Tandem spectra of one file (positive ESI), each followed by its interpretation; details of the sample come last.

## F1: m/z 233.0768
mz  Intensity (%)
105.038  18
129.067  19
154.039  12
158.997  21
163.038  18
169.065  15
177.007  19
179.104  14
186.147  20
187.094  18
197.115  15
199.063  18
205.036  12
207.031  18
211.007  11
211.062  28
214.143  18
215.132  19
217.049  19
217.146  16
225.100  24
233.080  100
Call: Tentative composition C11H14NaO4+. This ion alone may not settle the call. Some main peaks are unassigned, so the spectrum may be mixed. RT = 2.5 min

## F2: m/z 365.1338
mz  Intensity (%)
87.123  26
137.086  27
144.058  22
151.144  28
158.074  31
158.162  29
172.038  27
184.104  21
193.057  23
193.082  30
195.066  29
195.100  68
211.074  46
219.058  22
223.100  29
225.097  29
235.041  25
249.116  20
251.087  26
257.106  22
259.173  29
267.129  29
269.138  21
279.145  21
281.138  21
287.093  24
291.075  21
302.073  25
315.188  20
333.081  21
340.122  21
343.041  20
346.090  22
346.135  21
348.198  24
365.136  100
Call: Tentative composition C20H22NaO5+. This ion alone may not settle the call. Some main peaks are unassigned, so the spectrum may be mixed. RT = 2.5 min

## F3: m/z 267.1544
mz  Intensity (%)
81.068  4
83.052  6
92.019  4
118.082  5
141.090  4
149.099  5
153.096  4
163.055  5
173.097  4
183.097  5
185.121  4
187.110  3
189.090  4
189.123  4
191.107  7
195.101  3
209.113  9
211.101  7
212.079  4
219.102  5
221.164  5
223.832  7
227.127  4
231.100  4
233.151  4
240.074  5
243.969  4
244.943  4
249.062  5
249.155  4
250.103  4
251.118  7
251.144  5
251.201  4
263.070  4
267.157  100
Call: Tentative composition C13H24NaO4+. A better scan would help confirm this. RT = 2.6 min

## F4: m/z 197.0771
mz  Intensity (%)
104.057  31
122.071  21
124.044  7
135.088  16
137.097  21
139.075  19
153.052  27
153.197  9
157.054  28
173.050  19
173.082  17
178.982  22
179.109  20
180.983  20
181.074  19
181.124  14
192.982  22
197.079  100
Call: Ion formula C8H14NaO4+; adduct and structure open. A better scan would help confirm this. Some main peaks are unassigned, so the spectrum may be mixed. RT = 2.6 min

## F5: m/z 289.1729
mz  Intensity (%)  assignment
93.067  20  C2H9N2O2+
101.026  30
123.125  24
125.124  26
129.067  24  C5H9N2O2+
130.054  21
130.073  24
137.100  20
142.095  30
147.075  76  C5H11N2O3+
161.128  27  C7H17N2O2+
167.108  25  C10H15O2+
172.132  19  C9H18NO2+
179.019  21
179.070  27  C10H11O3+
185.056  21
193.084  19  C11H13O3+ loss of C2H12N2O2
197.128  23  C10H17N2O2+ loss of C3H8O3
211.131  24
225.148  20
228.153  36
229.134  24
231.076  19
234.150  19
237.084  19
244.186  21
246.176  29
247.135  30
253.157  25  C13H21N2O3+ loss of 2 H2O
254.139  19  C13H20NO4+ loss of H2O + NH3
255.157  19
256.123  20
271.165  100  C13H23N2O4+ loss of H2O
272.149  21  C13H22NO5+ loss of NH3
272.173  23
279.115  20
Call: Tentative composition C13H25N2O5+. A better scan would help confirm this. Estimated probability 0.76. RT = 2.6 min.
Ranked candidates for C13H24N2O5 [M+H]+: 5-amino-2-(3-hydroxyoctanoylamino)-5-oxopentanoic acid, CCCCCC(O)CC(=O)NC(CCC(N)=O)C(=O)O (in silico) 8%; CCCCC(C)(O)CC(=O)NC(CCC(N)=O)C(=O)O 5%; other 87%

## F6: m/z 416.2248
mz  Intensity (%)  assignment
86.096  14  C5H12N+
89.061  11  C4H9O2+
123.114  14
133.029  11  C8H5O2+
133.059  11
133.086  35  C6H13O3+
139.065  9
159.065  9  C7H11O4+
160.068  14
177.114  18
179.064  11
184.055  11
194.129  12
202.107  35  C9H16NO4+
207.074  11
211.062  9  C10H11O5+
216.125  17  C10H18NO4+
228.111  13
247.167  10  C16H23O2+
249.021  10
257.128  11
265.163  18  C12H25O6+
274.074  11
283.173  15  C12H27O7+
284.185  13  C15H26NO4+
291.054  14
293.165  10
302.998  13
327.200  11  C14H31O8+ loss of C6H3N
329.128  9
341.155  13
350.136  10
397.193  11
412.176  11
414.154  14
416.229  100  C20H34NO8+ precursor
Call: Ion C20H34NO8+, likely [M+H]+ of C20H33NO8; structure open. A better scan would help confirm this. Estimated probability 0.90. RT = 2.6 min.
Ranked candidates for C20H33NO8 [M+H]+: COC(=O)CCC(=O)OCCN1C(C)(C)CC(OC(=O)CCC(=O)O)CC1(C)C (in silico) 14%; other 86%

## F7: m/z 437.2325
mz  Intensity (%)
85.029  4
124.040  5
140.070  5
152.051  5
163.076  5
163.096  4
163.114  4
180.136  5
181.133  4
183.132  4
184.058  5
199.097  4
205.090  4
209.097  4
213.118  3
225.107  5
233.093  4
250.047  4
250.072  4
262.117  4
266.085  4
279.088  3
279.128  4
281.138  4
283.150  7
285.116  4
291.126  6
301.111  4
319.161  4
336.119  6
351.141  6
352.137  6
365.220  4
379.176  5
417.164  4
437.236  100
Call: Tentative composition C18H38NaO10+. This ion alone may not settle the call. RT = 2.6 min

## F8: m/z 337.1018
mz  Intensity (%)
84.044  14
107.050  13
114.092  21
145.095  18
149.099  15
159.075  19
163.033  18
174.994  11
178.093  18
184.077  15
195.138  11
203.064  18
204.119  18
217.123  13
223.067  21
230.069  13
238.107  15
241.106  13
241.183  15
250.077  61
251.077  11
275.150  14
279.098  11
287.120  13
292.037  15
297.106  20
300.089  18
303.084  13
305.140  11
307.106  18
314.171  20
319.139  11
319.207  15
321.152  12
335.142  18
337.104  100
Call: Tentative composition C18H18NaO5+. This ion alone may not settle the call. Some main peaks are unassigned, so the spectrum may be mixed. RT = 2.6 min

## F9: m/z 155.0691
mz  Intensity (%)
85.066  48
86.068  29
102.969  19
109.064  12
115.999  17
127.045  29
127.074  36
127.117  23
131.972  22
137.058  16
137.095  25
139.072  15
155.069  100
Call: Ion formula C8H11O3+; adduct and structure open. A better scan would help confirm this. RT = 2.6 min

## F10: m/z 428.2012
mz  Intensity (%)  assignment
99.046  20
104.106  58  C5H14NO+
133.086  15  C6H13O3+
145.044  14
157.072  15
158.114  14
178.087  16  C10H12NO2+
183.825  19
184.025  21  C7H6NO5+
184.073  100  C5H15NO4P+
185.076  26
188.130  14  C9H18NO3+
195.054  20
203.146  18
225.103  31
228.097  15  C7H19NO5P+
243.036  16
245.117  18
247.142  14
253.104  17
262.127  16  C11H20NO6+
265.121  17  C11H22O5P+
267.156  15
272.152  19  C13H22NO5+
279.134  21  C12H24O5P+
284.127  19  C10H23NO6P+
298.102  15  C10H21NO7P+
313.123  19  C15H22O5P+
367.121  16
377.321  16
383.154  19
384.207  16
387.160  20
401.120  20
411.187  18
428.206  82  C17H35NO9P+ precursor
Call: Tentatively the lipid LPC 9:1;O2 (C17H34NO9P, [M+H]+). A better scan would help confirm this. Estimated probability 0.68. RT = 2.6 min

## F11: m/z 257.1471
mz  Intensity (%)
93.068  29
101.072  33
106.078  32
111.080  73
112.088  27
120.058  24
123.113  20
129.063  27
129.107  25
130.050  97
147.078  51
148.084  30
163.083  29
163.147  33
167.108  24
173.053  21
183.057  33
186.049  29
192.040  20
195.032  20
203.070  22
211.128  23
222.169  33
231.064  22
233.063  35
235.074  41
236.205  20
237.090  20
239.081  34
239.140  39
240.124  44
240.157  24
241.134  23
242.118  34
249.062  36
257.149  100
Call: Ion formula C12H21N2O4+; adduct and structure open. A better scan would help confirm this. RT = 2.6 min

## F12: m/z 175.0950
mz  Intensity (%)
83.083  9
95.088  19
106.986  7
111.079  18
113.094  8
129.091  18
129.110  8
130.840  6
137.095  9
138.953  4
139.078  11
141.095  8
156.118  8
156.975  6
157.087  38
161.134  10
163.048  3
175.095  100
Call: Ion C8H15O4+, likely [M+H]+ of C8H14O4; structure open. RT = 2.7 min

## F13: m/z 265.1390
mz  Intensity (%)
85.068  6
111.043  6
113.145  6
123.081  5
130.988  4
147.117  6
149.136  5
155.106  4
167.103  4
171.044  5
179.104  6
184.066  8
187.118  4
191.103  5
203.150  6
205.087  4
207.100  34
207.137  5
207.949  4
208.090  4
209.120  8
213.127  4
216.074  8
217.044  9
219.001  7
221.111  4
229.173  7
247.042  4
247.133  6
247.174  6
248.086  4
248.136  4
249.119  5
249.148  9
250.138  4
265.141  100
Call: Tentative composition C13H22NaO4+. This ion alone may not settle the call. RT = 2.7 min

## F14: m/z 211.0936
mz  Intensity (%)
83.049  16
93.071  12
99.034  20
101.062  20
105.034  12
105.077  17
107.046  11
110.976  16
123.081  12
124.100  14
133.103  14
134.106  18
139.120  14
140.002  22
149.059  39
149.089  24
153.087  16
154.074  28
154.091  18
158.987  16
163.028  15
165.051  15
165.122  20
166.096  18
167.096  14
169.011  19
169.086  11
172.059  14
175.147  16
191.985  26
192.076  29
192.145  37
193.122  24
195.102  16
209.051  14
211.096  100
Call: Tentative composition C11H15O4+. A better scan would help confirm this. Some main peaks are unassigned, so the spectrum may be mixed. RT = 2.7 min

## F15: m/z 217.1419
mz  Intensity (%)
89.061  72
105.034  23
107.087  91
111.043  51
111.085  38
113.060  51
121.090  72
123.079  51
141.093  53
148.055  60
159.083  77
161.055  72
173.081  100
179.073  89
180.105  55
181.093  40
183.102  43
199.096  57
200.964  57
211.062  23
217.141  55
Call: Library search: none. Formula: undetermined. By mass alone: 141.093 C8H13O2+. RT = 2.7 min

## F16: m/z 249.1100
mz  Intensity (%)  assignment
81.068  3
105.032  3  C7H5O+
124.986  4
129.070  6  C10H9+
131.087  3  C10H11+
133.013  4
136.990  3
143.103  3
144.055  3
146.073  2
156.058  3
158.074  4
160.088  2
161.063  5
169.065  3  C12H9O+ loss of C2H8O3
170.072  3
171.082  4  C12H11O+ loss of C2H6O3
174.074  3
184.053  3
187.077  6  C12H11O2+ loss of C2H6O2
189.064  3
189.099  3
190.129  3
191.067  3
200.086  3
203.068  4  C12H11O3+ loss of C2H6O
204.077  13
206.089  2
209.108  3
210.054  5
217.087  6  C13H13O3+ loss of CH4O
233.081  3  C13H13O4+ loss of CH4
234.089  5
237.045  4
247.095  3
249.112  100  C14H17O4+ precursor
Call: Tentative composition C14H17O4+. A better scan would help confirm this. Estimated probability 0.88. RT = 2.7 min

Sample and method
Source: Homo sapiens
Mass spectrometer: maXis
Sample: material: skin swab, armpit; time: Week 4; clinical group: healthy; method: reverse phase C18, positive ESI, Maxis Impact II
Dataset: Lululemon clothes study
Keywords: clothes, beauty
